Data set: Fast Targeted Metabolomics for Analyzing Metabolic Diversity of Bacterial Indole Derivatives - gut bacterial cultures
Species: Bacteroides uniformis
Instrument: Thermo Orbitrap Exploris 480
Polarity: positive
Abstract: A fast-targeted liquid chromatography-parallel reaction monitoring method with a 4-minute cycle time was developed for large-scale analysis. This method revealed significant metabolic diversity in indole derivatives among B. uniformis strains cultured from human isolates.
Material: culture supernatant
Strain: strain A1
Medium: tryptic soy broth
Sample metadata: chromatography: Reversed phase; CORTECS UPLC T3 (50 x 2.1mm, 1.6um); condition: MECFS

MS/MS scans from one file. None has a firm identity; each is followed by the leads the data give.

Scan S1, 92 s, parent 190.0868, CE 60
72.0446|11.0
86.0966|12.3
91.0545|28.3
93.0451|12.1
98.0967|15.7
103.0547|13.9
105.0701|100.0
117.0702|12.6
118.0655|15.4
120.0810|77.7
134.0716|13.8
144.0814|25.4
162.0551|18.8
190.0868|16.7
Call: C11H12NO2+; most likely C11H11NO2 as [M+H]+. No structure assigned.
Peaks:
190.0868: precursor
162.0551: C9H8NO2+
144.0814: C10H10N+
120.0810: C8H10N+
118.0655: C8H8N+
117.0702: C9H9+
105.0701: C8H9+
103.0547: C8H7+
91.0545: C7H7+
72.0446: C3H6NO+

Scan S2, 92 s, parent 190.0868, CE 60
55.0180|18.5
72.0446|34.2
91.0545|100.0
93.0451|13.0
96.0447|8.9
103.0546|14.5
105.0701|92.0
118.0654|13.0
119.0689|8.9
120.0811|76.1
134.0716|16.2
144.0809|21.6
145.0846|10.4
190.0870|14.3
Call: C11H12NO2+; most likely C11H11NO2 as [M+H]+. No structure assigned.
Peaks:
190.0870: precursor
144.0809: C10H10N+
120.0811: C8H10N+
118.0654: C8H8N+
105.0701: C8H9+
103.0546: C8H7+
96.0447: C5H6NO+
91.0545: C7H7+
72.0446: C3H6NO+
55.0180: C3H3O+

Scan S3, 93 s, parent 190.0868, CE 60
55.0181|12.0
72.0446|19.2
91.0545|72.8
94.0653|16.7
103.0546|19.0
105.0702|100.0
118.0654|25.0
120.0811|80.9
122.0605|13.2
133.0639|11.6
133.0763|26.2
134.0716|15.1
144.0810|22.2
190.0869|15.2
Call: C11H12NO2+; most likely C11H11NO2 as [M+H]+. No structure assigned.
Peaks:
190.0869: precursor
144.0810: C10H10N+
122.0605: C7H8NO+
120.0811: C8H10N+
118.0654: C8H8N+
105.0702: C8H9+
103.0546: C8H7+
94.0653: C6H8N+
91.0545: C7H7+
72.0446: C3H6NO+
55.0181: C3H3O+

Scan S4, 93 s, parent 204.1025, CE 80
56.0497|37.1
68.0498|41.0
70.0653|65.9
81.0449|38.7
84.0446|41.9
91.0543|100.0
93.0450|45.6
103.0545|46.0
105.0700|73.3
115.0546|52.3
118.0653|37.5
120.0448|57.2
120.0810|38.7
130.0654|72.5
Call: Tentative composition C12H14NO2+.
Peaks:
130.0654: C9H8N+
120.0810: C8H10N+
120.0448: C7H6NO+
118.0653: C8H8N+
115.0546: C9H7+
105.0700: C8H9+
103.0545: C8H7+
91.0543: C7H7+
84.0446: C4H6NO+
70.0653: C4H8N+
68.0498: C4H6N+
56.0497: C3H6N+

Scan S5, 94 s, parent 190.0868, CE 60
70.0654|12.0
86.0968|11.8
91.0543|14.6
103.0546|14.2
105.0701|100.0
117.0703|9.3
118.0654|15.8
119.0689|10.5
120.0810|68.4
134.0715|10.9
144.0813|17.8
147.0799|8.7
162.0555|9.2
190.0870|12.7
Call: C11H12NO2+; most likely C11H11NO2 as [M+H]+. No structure assigned.
Peaks:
190.0870: precursor
162.0555: C9H8NO2+
147.0799: C10H11O+
144.0813: C10H10N+
120.0810: C8H10N+
118.0654: C8H8N+
117.0703: C9H9+
105.0701: C8H9+
103.0546: C8H7+
91.0543: C7H7+
70.0654: C4H8N+

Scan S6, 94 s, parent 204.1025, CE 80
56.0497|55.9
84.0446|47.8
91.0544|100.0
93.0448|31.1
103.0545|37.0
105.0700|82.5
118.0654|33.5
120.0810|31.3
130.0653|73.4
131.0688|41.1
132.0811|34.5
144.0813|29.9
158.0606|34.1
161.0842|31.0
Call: C12H14NO2+; most likely C12H13NO2 as [M+H]+. No structure assigned.
Peaks:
161.0842: C10H11NO+•
158.0606: C10H8NO+
144.0813: C10H10N+
132.0811: C9H10N+
130.0653: C9H8N+
120.0810: C8H10N+
118.0654: C8H8N+
105.0700: C8H9+
103.0545: C8H7+
91.0544: C7H7+
84.0446: C4H6NO+
56.0497: C3H6N+

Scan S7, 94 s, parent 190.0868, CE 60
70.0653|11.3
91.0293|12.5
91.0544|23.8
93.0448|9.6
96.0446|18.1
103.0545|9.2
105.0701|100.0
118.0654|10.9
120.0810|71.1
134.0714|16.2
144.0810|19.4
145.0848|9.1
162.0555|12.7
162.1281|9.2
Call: C11H12NO2+; most likely C11H11NO2 as [M+H]+. No structure assigned.
Peaks:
162.0555: C9H8NO2+
144.0810: C10H10N+
120.0810: C8H10N+
118.0654: C8H8N+
105.0701: C8H9+
103.0545: C8H7+
96.0446: C5H6NO+
91.0544: C7H7+
70.0653: C4H8N+

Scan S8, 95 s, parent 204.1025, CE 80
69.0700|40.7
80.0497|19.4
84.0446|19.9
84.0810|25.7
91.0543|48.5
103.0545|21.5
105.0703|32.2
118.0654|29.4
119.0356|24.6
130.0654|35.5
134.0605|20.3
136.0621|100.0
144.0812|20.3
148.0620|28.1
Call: Tentative composition C12H14NO2+. A better scan would help confirm this.
Peaks:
144.0812: C10H10N+
134.0605: C8H8NO+
130.0654: C9H8N+
118.0654: C8H8N+
105.0703: C8H9+
103.0545: C8H7+
91.0543: C7H7+
84.0810: C5H10N+
84.0446: C4H6NO+
80.0497: C5H6N+
69.0700: C5H9+

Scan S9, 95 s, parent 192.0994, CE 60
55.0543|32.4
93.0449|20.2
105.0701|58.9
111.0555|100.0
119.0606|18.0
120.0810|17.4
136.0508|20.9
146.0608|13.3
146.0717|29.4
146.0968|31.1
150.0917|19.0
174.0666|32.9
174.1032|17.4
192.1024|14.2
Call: Ion formula C11H14NO2+; adduct and structure open.

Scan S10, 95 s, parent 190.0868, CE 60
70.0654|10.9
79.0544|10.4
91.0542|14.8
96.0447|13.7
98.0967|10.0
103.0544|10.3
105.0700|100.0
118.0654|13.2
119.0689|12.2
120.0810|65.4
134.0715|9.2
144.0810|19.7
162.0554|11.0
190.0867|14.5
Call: C11H12NO2+; most likely C11H11NO2 as [M+H]+. No structure assigned.
Peaks:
190.0867: precursor
162.0554: C9H8NO2+
144.0810: C10H10N+
120.0810: C8H10N+
118.0654: C8H8N+
105.0700: C8H9+
103.0544: C8H7+
96.0447: C5H6NO+
91.0542: C7H7+
79.0544: C6H7+
70.0654: C4H8N+

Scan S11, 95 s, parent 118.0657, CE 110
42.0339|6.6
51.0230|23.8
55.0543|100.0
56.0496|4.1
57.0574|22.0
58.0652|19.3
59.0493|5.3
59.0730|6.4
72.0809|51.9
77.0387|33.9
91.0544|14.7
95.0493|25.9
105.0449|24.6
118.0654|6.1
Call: Losses from the precursor: HCN to 91.0544. By mass alone: 91.0544 C7H7+, 77.0387 C6H5+, 51.0230 C4H3+.

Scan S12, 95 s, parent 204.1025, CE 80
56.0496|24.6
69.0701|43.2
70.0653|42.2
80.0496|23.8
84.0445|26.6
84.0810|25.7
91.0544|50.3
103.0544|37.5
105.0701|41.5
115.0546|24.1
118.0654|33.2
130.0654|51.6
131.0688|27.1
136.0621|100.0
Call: Tentative composition C12H14NO2+. A better scan would help confirm this.
Peaks:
130.0654: C9H8N+
118.0654: C8H8N+
115.0546: C9H7+
105.0701: C8H9+
103.0544: C8H7+
91.0544: C7H7+
84.0810: C5H10N+
84.0445: C4H6NO+
80.0496: C5H6N+
70.0653: C4H8N+
69.0701: C5H9+
56.0496: C3H6N+

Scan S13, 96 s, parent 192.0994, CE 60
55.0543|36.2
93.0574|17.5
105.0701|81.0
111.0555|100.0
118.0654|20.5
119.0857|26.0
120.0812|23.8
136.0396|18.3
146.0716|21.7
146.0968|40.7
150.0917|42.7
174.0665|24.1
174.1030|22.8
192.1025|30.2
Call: Ion formula C11H14NO2+; adduct and structure open.
Peaks:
192.1025: precursor
150.0917: C9H12NO+
146.0968: C10H12N+
136.0396: C7H6NO2+
120.0812: C8H10N+
119.0857: C9H11+
118.0654: C8H8N+
105.0701: C8H9+
93.0574: C6H7N+•
55.0543: C4H7+

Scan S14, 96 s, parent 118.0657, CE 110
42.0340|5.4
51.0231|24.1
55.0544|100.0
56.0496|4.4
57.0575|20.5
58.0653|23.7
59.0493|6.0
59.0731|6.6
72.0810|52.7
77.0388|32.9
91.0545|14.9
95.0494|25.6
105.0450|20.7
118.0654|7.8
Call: Losses from the precursor: HCN to 91.0545. By mass alone: 91.0545 C7H7+, 77.0388 C6H5+, 51.0231 C4H3+.

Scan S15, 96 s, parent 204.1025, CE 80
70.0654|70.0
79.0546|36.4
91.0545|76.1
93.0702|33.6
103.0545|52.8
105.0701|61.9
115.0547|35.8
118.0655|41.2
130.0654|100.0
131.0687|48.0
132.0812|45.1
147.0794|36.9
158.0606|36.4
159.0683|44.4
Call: Tentative composition C12H14NO2+. A better scan would help confirm this.
Peaks:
159.0683: C10H9NO+•
158.0606: C10H8NO+
132.0812: C9H10N+
130.0654: C9H8N+
118.0655: C8H8N+
115.0547: C9H7+
105.0701: C8H9+
103.0545: C8H7+
93.0702: C7H9+
91.0545: C7H7+
79.0546: C6H7+
70.0654: C4H8N+

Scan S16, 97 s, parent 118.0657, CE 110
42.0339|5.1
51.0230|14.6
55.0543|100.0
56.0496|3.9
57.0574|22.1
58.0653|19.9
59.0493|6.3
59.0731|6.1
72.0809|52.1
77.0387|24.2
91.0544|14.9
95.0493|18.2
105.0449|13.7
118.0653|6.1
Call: Losses from the precursor: HCN to 91.0544. By mass alone: 91.0544 C7H7+, 77.0387 C6H5+, 51.0230 C4H3+.

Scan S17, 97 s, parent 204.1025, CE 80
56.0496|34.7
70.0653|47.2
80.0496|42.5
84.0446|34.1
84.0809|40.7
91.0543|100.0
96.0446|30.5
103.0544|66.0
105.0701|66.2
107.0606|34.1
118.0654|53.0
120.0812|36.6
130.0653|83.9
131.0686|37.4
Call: Tentative composition C12H14NO2+.
Peaks:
130.0653: C9H8N+
120.0812: C8H10N+
118.0654: C8H8N+
105.0701: C8H9+
103.0544: C8H7+
96.0446: C5H6NO+
91.0543: C7H7+
84.0809: C5H10N+
84.0446: C4H6NO+
80.0496: C5H6N+
70.0653: C4H8N+
56.0496: C3H6N+

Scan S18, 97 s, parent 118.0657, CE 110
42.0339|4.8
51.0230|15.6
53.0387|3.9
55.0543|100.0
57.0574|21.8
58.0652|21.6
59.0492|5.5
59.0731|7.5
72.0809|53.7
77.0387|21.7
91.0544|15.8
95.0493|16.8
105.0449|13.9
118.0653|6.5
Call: Losses from the precursor: HCN to 91.0544. By mass alone: 91.0544 C7H7+, 77.0387 C6H5+, 51.0230 C4H3+. Possible markers: 91.0544 (benzyl or tropylium).

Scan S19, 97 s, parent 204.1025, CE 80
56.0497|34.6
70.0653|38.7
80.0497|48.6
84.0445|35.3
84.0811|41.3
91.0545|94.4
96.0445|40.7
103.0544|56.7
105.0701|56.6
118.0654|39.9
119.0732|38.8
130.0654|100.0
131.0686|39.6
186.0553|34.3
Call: C12H14NO2+; most likely C12H13NO2 as [M+H]+. No structure assigned.
Peaks:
130.0654: C9H8N+
119.0732: C8H9N+•
118.0654: C8H8N+
105.0701: C8H9+
103.0544: C8H7+
96.0445: C5H6NO+
91.0545: C7H7+
84.0811: C5H10N+
84.0445: C4H6NO+
80.0497: C5H6N+
70.0653: C4H8N+
56.0497: C3H6N+

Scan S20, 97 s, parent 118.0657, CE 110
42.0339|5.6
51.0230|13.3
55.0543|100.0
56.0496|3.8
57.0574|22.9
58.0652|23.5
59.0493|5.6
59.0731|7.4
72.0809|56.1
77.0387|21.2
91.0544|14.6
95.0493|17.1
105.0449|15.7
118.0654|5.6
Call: Ion formula C8H8N+; adduct and structure open.

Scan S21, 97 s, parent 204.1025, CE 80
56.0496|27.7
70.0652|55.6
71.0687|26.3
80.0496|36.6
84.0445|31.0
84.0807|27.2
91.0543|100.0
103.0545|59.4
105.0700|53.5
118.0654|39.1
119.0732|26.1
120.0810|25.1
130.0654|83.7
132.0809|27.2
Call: C12H14NO2+; most likely C12H13NO2 as [M+H]+. No structure assigned.
Peaks:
132.0809: C9H10N+
130.0654: C9H8N+
120.0810: C8H10N+
119.0732: C8H9N+•
118.0654: C8H8N+
105.0700: C8H9+
103.0545: C8H7+
91.0543: C7H7+
84.0807: C5H10N+
84.0445: C4H6NO+
80.0496: C5H6N+
70.0652: C4H8N+
56.0496: C3H6N+

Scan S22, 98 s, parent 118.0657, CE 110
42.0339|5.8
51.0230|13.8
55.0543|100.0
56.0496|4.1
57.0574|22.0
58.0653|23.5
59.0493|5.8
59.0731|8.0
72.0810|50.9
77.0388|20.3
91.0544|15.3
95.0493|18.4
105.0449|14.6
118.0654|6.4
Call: Ion formula C8H8N+; adduct and structure open.

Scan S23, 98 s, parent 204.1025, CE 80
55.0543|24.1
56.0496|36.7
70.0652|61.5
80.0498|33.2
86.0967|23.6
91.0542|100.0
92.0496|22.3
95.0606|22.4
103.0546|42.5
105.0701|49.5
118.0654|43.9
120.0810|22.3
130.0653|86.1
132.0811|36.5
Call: C12H14NO2+; most likely C12H13NO2 as [M+H]+. No structure assigned.
Peaks:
132.0811: C9H10N+
130.0653: C9H8N+
120.0810: C8H10N+
118.0654: C8H8N+
105.0701: C8H9+
103.0546: C8H7+
92.0496: C6H6N+
91.0542: C7H7+
80.0498: C5H6N+
70.0652: C4H8N+
56.0496: C3H6N+
55.0543: C4H7+

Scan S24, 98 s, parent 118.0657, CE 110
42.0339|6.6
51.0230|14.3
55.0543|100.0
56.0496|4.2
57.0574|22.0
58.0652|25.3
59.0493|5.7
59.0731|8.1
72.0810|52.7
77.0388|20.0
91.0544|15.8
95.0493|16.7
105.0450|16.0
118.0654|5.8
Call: Ion formula C8H8N+; adduct and structure open.

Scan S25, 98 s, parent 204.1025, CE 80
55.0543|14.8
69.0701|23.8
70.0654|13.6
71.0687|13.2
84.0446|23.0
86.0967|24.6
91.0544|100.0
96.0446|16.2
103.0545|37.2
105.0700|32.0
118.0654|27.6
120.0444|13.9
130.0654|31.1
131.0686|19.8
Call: C12H14NO2+; most likely C12H13NO2 as [M+H]+. No structure assigned.
Peaks:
130.0654: C9H8N+
120.0444: C7H6NO+
118.0654: C8H8N+
105.0700: C8H9+
103.0545: C8H7+
96.0446: C5H6NO+
91.0544: C7H7+
84.0446: C4H6NO+
70.0654: C4H8N+
69.0701: C5H9+
55.0543: C4H7+

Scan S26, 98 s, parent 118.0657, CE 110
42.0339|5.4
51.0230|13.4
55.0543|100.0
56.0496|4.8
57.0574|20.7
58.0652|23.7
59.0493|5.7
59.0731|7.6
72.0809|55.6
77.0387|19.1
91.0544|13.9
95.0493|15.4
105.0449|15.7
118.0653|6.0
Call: Ion formula C8H8N+; adduct and structure open.

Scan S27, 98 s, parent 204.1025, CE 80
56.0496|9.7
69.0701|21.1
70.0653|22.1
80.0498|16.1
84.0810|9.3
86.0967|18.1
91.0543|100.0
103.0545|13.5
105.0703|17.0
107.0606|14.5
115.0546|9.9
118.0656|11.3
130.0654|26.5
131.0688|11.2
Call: C12H14NO2+; most likely C12H13NO2 as [M+H]+. No structure assigned.
Peaks:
130.0654: C9H8N+
118.0656: C8H8N+
115.0546: C9H7+
105.0703: C8H9+
103.0545: C8H7+
91.0543: C7H7+
84.0810: C5H10N+
80.0498: C5H6N+
70.0653: C4H8N+
69.0701: C5H9+
56.0496: C3H6N+

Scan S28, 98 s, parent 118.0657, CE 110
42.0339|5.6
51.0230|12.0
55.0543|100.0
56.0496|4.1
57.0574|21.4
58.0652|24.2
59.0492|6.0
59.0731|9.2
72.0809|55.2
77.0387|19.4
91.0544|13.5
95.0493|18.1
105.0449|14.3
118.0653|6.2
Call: Ion formula C8H8N+; adduct and structure open.

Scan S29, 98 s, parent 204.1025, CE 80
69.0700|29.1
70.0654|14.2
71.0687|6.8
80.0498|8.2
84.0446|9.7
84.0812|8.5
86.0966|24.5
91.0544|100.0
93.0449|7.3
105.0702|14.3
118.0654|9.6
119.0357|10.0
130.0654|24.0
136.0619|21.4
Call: C12H14NO2+; most likely C12H13NO2 as [M+H]+. No structure assigned.
Peaks:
130.0654: C9H8N+
118.0654: C8H8N+
105.0702: C8H9+
91.0544: C7H7+
84.0812: C5H10N+
84.0446: C4H6NO+
80.0498: C5H6N+
70.0654: C4H8N+
69.0700: C5H9+
